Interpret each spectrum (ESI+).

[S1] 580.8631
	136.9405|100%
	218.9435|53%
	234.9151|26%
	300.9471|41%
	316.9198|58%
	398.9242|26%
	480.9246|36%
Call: Likely inorganic or metal-containing ion. RT = 1101 s Collision energy 20.

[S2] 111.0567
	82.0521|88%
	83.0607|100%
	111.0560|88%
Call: Mass differences fit CO to 83.0607. [M+H]+ of C5H6N2O, probably Imidazole-4-acetaldehyde, O=CCc1c[nH]cn1. Likely class: Azoles. RT = 825 s Collision energy 20.
Chance of each structure for C5H6N2O [M+H]+: Imidazole-4-acetaldehyde, O=CCc1c[nH]cn1, p=0.74; something else, p=0.26

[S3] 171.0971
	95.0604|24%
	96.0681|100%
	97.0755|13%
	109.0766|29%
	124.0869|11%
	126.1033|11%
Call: Likely formula C7H11N3O2 ([M+H]+, ion C7H12N3O2+). The selected precursor is its M+1 isotope peak. RT = 819 s Collision energy 20.

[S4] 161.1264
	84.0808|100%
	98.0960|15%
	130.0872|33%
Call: Main product ions: 130.0872 C6H12NO2+, 98.0960 C6H12N+, 84.0808 C5H10N+. The ion is C7H17N2O2+. Likely class: Carboxylic acids and derivatives. RT = 914 s Collision energy 20.

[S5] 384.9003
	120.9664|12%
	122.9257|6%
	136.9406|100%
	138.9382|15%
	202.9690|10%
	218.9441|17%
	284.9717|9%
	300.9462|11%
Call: Likely inorganic or metal-containing ion. RT = 1103 s Collision energy 20.

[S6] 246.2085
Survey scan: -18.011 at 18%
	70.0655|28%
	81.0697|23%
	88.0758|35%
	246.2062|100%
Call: Peaks explained: 88.0758 C4H10NO+, 81.0697 C6H9+, 70.0655 C4H8N+. Likely formula C13H27NO3 ([M+H]+, ion C13H28NO3+). RT = 673 s Collision energy 20.

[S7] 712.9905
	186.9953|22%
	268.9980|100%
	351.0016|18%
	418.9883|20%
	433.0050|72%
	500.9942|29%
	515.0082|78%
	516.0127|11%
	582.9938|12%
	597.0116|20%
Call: Likely salt cluster ion: C16H26O17Na8K+. RT = 1057 s Collision energy 20.

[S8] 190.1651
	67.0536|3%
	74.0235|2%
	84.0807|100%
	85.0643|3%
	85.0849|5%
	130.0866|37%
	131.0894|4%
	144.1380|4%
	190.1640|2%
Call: The ion is C9H21N2O2+. Likely class: Carboxylic acids and derivatives. The selected precursor is its M+1 isotope peak. RT = 875 s Collision energy 20.

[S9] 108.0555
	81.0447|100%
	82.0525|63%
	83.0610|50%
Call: Mass differences fit HCN to 81.0447. The ion is C5H6N3+. RT = 789 s Collision energy 20.

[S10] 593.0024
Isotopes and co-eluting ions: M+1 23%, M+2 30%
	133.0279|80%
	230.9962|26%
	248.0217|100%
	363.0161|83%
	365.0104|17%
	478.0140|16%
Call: Formula candidates: C16H18O22P+ (score 0.32, explains 100%). RT = 768 s Collision energy 20.

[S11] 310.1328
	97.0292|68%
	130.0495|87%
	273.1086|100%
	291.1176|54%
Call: Best ion formula, uncertain: C11H21N2O8+. The selected precursor is its M+1 isotope peak. RT = 669 s Collision energy 20.

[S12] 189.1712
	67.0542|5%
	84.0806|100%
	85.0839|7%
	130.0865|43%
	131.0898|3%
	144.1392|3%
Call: Low-mass fragments fit 84.0806 C5H10N+. Formula candidates: C8H21N4O+ (score 0.39, explains 82%). RT = 876 s Collision energy 20.

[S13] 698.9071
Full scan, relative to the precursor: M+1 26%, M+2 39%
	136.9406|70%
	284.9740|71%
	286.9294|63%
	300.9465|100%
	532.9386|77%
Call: Likely inorganic or metal-containing ion. A better scan would help confirm this. RT = 1102 s Collision energy 20.

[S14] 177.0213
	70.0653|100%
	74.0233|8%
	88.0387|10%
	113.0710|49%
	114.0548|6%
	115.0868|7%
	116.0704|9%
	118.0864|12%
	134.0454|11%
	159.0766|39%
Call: Not annotated. RT = 643 s Collision energy 20.

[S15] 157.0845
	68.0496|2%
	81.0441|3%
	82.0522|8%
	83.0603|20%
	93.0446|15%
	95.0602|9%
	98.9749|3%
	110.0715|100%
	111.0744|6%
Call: Formula candidates: C8H13O3+ (score 0.12, explains 32%). RT = 753 s Collision energy 20.

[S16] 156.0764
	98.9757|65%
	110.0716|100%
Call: Mass differences fit CH2O2 to 110.0716. Tentatively histidine, NC(Cc1c[nH]cn1)C(=O)O (C6H9N3O2, [M+H]+). RT = 1004 s Collision energy 20.
Chance of each structure for C6H9N3O2 [M+H]+: histidine, NC(Cc1c[nH]cn1)C(=O)O, p=0.68; something else, p=0.32

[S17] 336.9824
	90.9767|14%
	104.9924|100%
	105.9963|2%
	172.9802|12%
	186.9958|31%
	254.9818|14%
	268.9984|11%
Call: Formula candidates: C8H10N4O5PS2+ (score 0.13, explains 100%). RT = 1045 s Collision energy 20.

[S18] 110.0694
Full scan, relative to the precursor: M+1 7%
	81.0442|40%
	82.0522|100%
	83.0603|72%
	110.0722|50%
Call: Likely formula C5H7N3 ([M+H]+, ion C5H8N3+). RT = 732 s Collision energy 20.

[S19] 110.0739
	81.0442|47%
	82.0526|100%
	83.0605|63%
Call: Fragment formulas: 83.0605 C4H7N2+, 81.0442 C4H5N2+. Likely formula C5H7N3 ([M+H]+, ion C5H8N3+). RT = 774 s Collision energy 20.

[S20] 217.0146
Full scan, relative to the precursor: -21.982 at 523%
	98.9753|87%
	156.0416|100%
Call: Likely formula C6H10O5S ([M+Na]+, ion C6H10NaO5S+). Another ion of the same compound would help confirm this. RT = 645 s Collision energy 20.

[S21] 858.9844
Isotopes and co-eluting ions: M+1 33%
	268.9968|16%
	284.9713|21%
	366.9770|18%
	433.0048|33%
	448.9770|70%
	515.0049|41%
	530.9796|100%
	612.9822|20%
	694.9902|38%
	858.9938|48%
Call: Likely salt cluster ion: C18H30O22PNa10+. RT = 1081 s Collision energy 20.

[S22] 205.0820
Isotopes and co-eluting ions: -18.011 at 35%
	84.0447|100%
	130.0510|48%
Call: Mass differences fit C2H5NO2 to 130.0510. The ion is C7H13N2O5+. Likely class: Carboxylic acids and derivatives. RT = 642 s Collision energy 20.
Chance of each structure for C7H12N2O5 [M+H]+: glycyl-glutamate, NCC(=O)NC(CCC(=O)O)C(=O)O, p=0.22; Glutamylglycine, NC(CCC(=O)NCC(=O)O)C(=O)O, p=0.04; something else, p=0.74

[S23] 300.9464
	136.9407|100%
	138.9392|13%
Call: Likely inorganic or metal-containing ion. RT = 1080 s Collision energy 20.

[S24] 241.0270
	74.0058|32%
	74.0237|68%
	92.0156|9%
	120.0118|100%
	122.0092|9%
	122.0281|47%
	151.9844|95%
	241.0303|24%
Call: Low-mass fragments fit 74.0237 C2H4NO2+. Formula candidates: C9H9N2O4S+ (score 0.42, explains 94%). RT = 726 s Collision energy 20.

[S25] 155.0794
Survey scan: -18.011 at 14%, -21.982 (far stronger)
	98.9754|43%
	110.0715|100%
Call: The ion is C5H12N2NaO2+. Another ion of the same compound would help confirm this. RT = 992 s Collision energy 20.

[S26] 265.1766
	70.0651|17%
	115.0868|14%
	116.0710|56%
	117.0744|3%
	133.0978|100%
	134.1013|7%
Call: Low-mass fragments fit 116.0710 C5H10NO2+, 115.0868 C5H11N2O+, 70.0651 C4H8N+. Formula candidates: C11H25N2O5+ (score 0.34, explains 85%). RT = 998 s Collision energy 20.

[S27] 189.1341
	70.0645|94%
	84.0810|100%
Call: Peaks explained: 84.0810 C5H10N+, 70.0645 C4H8N+. Best ion formula, uncertain: C7H17N4O2+. RT = 941 s Collision energy 20.

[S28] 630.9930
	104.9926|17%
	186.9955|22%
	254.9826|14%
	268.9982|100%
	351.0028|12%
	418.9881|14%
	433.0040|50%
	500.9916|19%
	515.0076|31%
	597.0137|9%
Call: Likely salt cluster ion: C14H23O15Na7K+. RT = 1063 s Collision energy 20.

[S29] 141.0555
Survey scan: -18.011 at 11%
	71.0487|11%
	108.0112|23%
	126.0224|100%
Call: Best ion formula, uncertain: C7H9O3+. Another ion of the same compound would help confirm this. Much of the strong signal is not assigned to this ion. RT = 625 s Collision energy 20.

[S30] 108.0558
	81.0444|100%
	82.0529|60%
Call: Mass differences fit HCN to 81.0444. Likely formula C5H5N3 ([M+H]+, ion C5H6N3+). RT = 715 s Collision energy 20.

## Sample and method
Species: Homo sapiens
Mass spectrometer: Bruker Impact II QqTOF
Clinical group: compensated NAFLD-related cirrhosis
Material: serum
Method: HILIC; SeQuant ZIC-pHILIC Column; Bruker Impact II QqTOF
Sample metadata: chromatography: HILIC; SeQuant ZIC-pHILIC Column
Study: Cirrhosis-related metabolomics study
Repository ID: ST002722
